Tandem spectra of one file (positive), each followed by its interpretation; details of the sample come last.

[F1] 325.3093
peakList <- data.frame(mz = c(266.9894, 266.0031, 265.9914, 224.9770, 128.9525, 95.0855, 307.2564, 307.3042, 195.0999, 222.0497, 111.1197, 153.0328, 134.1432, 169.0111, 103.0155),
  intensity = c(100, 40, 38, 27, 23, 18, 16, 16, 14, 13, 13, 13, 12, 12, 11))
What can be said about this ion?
Ion formula C21H41O2+; adduct and structure open. A better scan would help confirm this. Eluted at 32.6 min.

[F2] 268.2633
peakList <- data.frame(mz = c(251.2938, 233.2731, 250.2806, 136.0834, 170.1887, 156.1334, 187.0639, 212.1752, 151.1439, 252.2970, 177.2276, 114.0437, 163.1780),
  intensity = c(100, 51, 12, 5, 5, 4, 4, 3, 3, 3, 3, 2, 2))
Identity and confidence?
Ion formula C17H34NO+; adduct and structure open. A better scan would help confirm this. Much of the strong signal is not assigned to this ion. Eluted at 33.1 min.

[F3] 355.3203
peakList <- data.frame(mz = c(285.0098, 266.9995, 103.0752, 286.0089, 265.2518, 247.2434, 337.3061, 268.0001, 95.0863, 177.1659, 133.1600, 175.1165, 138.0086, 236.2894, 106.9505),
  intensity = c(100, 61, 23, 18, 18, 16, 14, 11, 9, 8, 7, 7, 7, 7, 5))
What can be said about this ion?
Reads as siloxane background ion. Eluted at 33.3 min.

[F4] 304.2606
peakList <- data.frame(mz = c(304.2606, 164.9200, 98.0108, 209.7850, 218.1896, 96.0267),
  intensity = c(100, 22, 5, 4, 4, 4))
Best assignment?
Ion formula C18H35NNaO+; adduct and structure open. Another ion of the same compound would help confirm this. Eluted at 34.5 min.

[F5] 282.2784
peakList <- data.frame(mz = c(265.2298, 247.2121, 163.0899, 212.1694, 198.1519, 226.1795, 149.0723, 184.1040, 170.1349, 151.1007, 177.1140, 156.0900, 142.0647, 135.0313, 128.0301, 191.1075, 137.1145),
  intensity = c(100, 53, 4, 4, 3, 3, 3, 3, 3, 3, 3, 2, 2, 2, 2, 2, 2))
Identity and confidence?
Tentative composition C18H36NO+. Much of the strong signal is not assigned to this ion. Eluted at 32.5 min.

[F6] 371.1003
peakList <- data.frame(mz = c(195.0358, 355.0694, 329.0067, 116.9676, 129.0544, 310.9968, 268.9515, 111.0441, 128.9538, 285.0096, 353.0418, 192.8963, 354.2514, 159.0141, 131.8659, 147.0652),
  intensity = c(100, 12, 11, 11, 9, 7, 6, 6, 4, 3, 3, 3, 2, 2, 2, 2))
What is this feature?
Low-mass fragments fit 129.0544 C6H9O3+, 111.0441 C6H7O2+. Eluted at 34.6 min.

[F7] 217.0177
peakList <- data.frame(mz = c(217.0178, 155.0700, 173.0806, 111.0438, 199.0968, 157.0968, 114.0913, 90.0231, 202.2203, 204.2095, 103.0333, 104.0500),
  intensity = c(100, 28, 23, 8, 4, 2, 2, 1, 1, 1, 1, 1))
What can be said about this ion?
Low-mass fragments fit 111.0438 C6H7O2+. Eluted at 34.4 min.

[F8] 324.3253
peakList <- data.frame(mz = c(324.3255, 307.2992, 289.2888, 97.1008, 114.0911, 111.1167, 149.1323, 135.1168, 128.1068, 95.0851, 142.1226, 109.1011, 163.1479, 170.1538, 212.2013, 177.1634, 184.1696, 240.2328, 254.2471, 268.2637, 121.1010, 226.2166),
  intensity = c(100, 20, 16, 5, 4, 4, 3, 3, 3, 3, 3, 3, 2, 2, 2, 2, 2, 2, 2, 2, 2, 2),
  annotation = c("C21H42NO+ precursor", "C21H39O+ loss of NH3", "C21H37+ loss of H2O + NH3", "C7H13+", "C6H12NO+", "C8H15+", "C11H17+", "C10H15+", "C7H14NO+", "C7H11+", "C8H16NO+", "C8H13+", "C12H19+", "C10H20NO+", "C13H26NO+", "C13H21+", "C11H22NO+", "C15H30NO+ loss of C6H12", "C16H32NO+ loss of C5H10", "C17H34NO+ loss of C4H8", "C9H13+", "C14H28NO+ loss of C7H14"))
Best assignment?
Ion C21H42NO+, likely [M+H]+ of C21H41NO; structure open. Likely class: Fatty Acyls. Eluted at 33.7 min.

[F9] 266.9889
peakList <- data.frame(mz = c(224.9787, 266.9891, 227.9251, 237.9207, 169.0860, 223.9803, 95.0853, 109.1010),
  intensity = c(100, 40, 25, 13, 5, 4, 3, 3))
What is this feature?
Reads as inorganic or metal-containing ion. Eluted at 33.1 min.

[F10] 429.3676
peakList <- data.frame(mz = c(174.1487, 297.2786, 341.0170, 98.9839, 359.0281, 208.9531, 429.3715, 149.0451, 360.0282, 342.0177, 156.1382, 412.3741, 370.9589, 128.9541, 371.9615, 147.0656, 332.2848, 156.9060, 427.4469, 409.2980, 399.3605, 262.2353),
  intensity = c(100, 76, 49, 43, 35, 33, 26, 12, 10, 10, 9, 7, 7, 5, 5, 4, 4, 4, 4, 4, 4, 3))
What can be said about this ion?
Reads as siloxane background ion. A better scan would help confirm this. Eluted at 33.4 min.

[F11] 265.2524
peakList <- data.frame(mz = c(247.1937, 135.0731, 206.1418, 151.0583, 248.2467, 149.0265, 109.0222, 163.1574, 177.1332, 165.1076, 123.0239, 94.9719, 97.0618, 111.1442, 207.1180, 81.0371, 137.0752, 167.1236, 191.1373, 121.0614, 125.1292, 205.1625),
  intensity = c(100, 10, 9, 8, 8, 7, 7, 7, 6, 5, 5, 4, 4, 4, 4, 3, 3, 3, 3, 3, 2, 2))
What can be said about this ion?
Ion formula C18H33O+; adduct and structure open. A better scan would help confirm this. Much of the strong signal is not assigned to this ion. Eluted at 33.6 min.

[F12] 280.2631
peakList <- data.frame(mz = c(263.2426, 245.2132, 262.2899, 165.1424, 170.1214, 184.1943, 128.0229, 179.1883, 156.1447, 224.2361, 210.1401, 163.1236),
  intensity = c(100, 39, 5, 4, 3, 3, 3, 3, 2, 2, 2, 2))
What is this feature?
Ion formula C18H34NO+; adduct and structure open. A better scan would help confirm this. Much of the strong signal is not assigned to this ion. Eluted at 33.7 min.

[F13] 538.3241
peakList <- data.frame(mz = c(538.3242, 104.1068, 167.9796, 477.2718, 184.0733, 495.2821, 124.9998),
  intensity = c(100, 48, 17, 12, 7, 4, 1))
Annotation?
Low-mass fragments fit 104.1068 C5H14NO+. Possible markers: 104.1068 (choline). Candidate ion formulas, none certain: C27H50NNaO6P+ (94% of fragment height). Eluted at 33.0 min.

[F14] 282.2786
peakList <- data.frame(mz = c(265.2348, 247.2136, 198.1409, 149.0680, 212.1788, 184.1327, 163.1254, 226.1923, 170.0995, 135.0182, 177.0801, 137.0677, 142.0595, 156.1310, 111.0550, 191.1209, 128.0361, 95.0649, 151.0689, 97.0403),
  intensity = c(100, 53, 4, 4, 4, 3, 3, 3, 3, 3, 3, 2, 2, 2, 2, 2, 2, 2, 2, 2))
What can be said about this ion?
Tentative composition C18H36NO+. Much of the strong signal is not assigned to this ion. Eluted at 34.7 min.

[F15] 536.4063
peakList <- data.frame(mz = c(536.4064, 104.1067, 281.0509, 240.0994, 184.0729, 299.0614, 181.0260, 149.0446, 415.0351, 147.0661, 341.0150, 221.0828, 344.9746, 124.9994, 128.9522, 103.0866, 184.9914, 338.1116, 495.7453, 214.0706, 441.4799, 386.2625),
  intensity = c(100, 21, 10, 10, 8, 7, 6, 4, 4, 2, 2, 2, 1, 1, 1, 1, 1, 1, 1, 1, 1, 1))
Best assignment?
Low-mass fragments fit 147.0661 C7H7N4+, 104.1067 C5H14NO+. Possible markers: 104.1067 (choline). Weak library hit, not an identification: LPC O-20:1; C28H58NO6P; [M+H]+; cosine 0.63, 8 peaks. Eluted at 32.7 min.

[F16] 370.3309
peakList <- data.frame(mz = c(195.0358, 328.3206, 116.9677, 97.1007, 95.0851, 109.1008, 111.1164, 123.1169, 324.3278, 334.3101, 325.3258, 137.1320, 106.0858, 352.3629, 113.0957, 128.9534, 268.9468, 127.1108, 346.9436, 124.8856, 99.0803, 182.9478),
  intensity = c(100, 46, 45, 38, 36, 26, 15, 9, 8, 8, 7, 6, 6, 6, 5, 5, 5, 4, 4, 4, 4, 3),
  annotation = c(NA, "C20H42NO2+ loss of C2H2O", NA, "C7H13+", "C7H11+", "C8H13+", "C8H15+", "C9H15+", NA, "C22H40NO+ loss of 2 H2O", NA, "C10H17+", "C4H12NO2+", NA, "C7H13O+", NA, NA, "C8H15O+", NA, NA, NA, NA))
Identity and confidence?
Ion C22H44NO3+, likely [M+H]+ of C22H43NO3; structure open. Eluted at 33.6 min.
Possible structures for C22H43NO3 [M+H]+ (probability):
19% 2-acetamidoicosanoic acid, CCCCCCCCCCCCCCCCCCC(NC(C)=O)C(=O)O
81% none of these

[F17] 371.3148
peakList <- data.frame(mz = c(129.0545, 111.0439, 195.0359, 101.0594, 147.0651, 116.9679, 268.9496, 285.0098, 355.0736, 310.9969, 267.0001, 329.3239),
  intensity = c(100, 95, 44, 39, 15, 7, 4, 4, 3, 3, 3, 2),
  annotation = c("C6H9O3+", "C6H7O2+", NA, "C5H9O2+", "C6H11O4+", NA, NA, NA, NA, NA, NA, NA))
Best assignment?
[M+H]+ of C22H42O4, probably Di(2-ethylhexyl) adipate, CCCCC(CC)COC(=O)CCCCC(=O)OCC(CC)CCCC. Likely class: Fatty Acyls. Eluted at 33.3 min.
Possible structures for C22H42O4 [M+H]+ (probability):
78% Di(2-ethylhexyl) adipate, CCCCC(CC)COC(=O)CCCCC(=O)OCC(CC)CCCC
5% Dioctyl adipate, CCCCCCCCOC(=O)CCCCC(=O)OCCCCCCCC
17% none of these

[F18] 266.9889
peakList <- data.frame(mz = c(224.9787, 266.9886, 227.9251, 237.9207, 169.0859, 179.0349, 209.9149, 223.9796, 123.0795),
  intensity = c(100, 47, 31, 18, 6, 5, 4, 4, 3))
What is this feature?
Reads as inorganic or metal-containing ion. Eluted at 34.4 min.

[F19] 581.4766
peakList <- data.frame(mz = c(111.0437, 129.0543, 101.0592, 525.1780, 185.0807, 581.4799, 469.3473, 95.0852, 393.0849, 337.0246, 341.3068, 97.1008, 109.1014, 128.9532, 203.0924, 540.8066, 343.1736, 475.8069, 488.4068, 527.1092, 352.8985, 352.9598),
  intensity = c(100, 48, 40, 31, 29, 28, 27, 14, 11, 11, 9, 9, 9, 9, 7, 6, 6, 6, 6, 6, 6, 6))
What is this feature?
Candidate ion formulas, none certain: C35H65O6+ (52% of fragment height). The first would be C35H64O6 as [M+H]+. Under C35H65O6+: assigned ions: 185.0807 C9H13O4+, 129.0543 C6H9O3+, 111.0437 C6H7O2+, 109.1014 C8H13+, 101.0592 C5H9O2+, 97.1008 C7H13+, 95.0852 C7H11+. Eluted at 34.1 min.

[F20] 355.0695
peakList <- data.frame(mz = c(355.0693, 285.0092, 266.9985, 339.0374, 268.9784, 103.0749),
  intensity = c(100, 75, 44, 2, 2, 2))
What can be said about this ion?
Reads as siloxane background ion. Eluted at 34.2 min.

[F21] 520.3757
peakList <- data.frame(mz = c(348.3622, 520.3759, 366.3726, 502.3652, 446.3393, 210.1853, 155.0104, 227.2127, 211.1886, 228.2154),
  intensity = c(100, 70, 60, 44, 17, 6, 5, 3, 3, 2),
  annotation = c("C24H46N+", "C27H55NO6P+ precursor", "C24H48NO+", "C27H53NO5P+ loss of H2O", "C24H49NO4P+ loss of C3H6O2", "C13H24NO+", "C3H8O5P+", NA, NA, NA))
Annotation?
Probably LPC O-19:2, C27H54NO6P, as [M+H]+. Eluted at 33.5 min.

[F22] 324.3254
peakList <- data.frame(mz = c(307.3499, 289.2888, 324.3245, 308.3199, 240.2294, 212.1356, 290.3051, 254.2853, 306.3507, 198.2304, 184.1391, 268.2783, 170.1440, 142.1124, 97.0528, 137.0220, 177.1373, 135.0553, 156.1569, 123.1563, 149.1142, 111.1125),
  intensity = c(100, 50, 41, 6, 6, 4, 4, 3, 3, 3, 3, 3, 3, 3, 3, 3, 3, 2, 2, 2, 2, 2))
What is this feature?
Ion formula C21H42NO+; adduct and structure open. A better scan would help confirm this. Much of the strong signal is not assigned to this ion. Eluted at 34.7 min.

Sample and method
Sample origin: Homo sapiens
Acquired on: LTQ Orbitrap Velos
Sample metadata: treatment: MERS-CoV delta16 mutant infection; material: Calu-3 2B4 cells; time: 3 hours; method: lipidomics, positive mode
Title: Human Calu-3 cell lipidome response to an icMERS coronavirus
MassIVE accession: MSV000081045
